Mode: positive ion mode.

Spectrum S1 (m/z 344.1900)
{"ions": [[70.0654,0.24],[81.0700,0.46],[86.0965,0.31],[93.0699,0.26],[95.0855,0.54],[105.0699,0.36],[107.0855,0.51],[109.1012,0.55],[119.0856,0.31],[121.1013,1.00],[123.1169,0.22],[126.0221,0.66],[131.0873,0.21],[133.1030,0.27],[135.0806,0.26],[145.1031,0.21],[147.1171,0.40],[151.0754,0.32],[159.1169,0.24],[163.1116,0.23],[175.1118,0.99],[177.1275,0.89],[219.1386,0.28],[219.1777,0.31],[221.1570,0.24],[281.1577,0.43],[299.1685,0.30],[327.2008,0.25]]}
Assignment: Likely formula C17H29NO4S ([M+H]+, ion C17H30NO4S+). Estimated probability 0.89. Observed at 190 s.
Fragment ions: 299.1685 C16H27O3S+ (loss of CH3NO); 281.1577 C16H25O2S+ (loss of CH5NO2); 221.1570 C11H25O2S+ (loss of C6H5NO2); 219.1777 C12H27OS+ (loss of C5H3NO3); 219.1386 C14H19O2+ (loss of C3H11NO2S); 177.1275 C12H17O+ (loss of C5H13NO3S); 175.1118 C12H15O+ (loss of C5H15NO3S); 163.1116 C11H15O+ (loss of C6H15NO3S); 159.1169 C12H15+ (loss of C5H15NO4S); 151.0754 C9H11O2+ (loss of C8H19NO2S); 147.1171 C11H15+ (loss of C6H15NO4S); 135.0806 C9H11O+; 126.0221 C2H8NO3S+; 123.1169 C9H15+; 121.1013 C9H13+; 119.0856 C9H11+; 109.1012 C8H13+; 107.0855 C8H11+; 105.0699 C8H9+; 95.0855 C7H11+; 93.0699 C7H9+; 86.0965 C5H12N+; 81.0700 C6H9+; 70.0654 C4H8N+

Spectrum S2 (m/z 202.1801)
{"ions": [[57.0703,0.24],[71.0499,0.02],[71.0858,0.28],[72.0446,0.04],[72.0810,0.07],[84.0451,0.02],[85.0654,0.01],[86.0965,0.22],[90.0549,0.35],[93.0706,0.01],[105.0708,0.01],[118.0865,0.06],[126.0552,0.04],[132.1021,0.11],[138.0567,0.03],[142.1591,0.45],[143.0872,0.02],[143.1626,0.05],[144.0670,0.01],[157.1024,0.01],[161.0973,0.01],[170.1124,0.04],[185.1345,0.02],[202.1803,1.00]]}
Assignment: Likely formula C11H23NO2 ([M+H]+, ion C11H24NO2+). Estimated probability 0.84. Observed at 182 s.
Fragment ions: 202.1803 C11H24NO2+ (precursor); 142.1591 C9H20N+ (loss of C2H4O2); 132.1021 C6H14NO2+ (loss of C5H10); 118.0865 C5H12NO2+ (loss of C6H12); 90.0549 C3H8NO2+ (loss of C8H16); 86.0965 C5H12N+ (loss of C6H12O2); 84.0451 C4H6NO+ (loss of C7H18O); 72.0810 C4H10N+ (loss of C7H14O2); 72.0446 C3H6NO+ (loss of C8H18O); 71.0858 C5H11+ (loss of C6H13NO2); 71.0499 C4H7O+ (loss of C7H17NO); 57.0703 C4H9+ (loss of C7H15NO2)

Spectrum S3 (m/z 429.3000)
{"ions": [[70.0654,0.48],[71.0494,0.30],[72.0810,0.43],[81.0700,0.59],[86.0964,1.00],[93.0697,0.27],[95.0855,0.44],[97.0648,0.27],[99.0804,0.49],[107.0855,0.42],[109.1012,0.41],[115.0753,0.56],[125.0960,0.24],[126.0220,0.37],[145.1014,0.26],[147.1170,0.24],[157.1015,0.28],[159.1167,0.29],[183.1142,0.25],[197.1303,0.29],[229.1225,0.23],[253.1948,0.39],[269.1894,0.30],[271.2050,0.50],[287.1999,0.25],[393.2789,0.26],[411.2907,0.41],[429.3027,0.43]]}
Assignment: Losses from the precursor: H2O to 411.2907, 2 H2O to 393.2789. Fragments with one fitting formula: 159.1167 C12H15+, 157.1015 C12H13+, 147.1170 C11H15+, 145.1014 C11H13+, 109.1012 C8H13+, 107.0855 C8H11+, 95.0855 C7H11+, 93.0697 C7H9+, 86.0964 C5H12N+, 81.0700 C6H9+, 72.0810 C4H10N+, 70.0654 C4H8N+. Often a marker: 86.0964 (leucine or isoleucine immonium), 70.0654 (proline immonium); isomers are possible. Observed at 194 s.

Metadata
Sample origin: Mus musculus
Instrument: Q Exactive
Time: age 12 weeks
Genotype: Ldlr knockout
Medium: high-fat diet
Treatment: air (control)
Method: RPLC positive mode Q Exactive
Material: feces
Health: healthy
Data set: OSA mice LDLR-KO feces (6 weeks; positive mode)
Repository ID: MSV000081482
